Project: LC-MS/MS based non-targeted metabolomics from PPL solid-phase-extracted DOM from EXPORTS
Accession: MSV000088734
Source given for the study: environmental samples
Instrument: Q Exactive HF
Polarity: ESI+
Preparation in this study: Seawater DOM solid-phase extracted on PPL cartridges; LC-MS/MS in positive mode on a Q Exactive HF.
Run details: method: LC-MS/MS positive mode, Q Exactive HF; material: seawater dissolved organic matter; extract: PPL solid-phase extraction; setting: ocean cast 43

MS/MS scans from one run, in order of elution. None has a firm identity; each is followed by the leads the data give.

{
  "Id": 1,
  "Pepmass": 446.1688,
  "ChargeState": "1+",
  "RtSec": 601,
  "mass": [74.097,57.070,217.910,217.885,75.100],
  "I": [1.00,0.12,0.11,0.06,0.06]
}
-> Low-mass fragments fit 74.097 C4H12N+, 57.070 C4H9+. Ranked ion formulas (unconfirmed): C24H33BrNO2+ (score 0.22, explains 57%).

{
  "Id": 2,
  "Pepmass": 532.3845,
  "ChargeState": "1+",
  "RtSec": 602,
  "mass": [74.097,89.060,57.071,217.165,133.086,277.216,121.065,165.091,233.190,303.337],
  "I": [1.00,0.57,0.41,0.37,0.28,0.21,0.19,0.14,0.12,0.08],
  "ann": ["","","C4H9+","","","C18H29O2+","C8H9O+","C10H13O2+","C16H25O+",""]
}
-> Ion formula C28H54NO8+; adduct and structure open. A better scan would help confirm this. Confidence 0.96.

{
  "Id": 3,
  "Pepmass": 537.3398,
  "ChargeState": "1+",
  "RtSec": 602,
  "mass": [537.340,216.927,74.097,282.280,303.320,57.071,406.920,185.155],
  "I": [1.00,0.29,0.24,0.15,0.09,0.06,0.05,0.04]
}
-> Ion formula C28H50NaO8+; adduct and structure open. This ion alone may not settle the call.
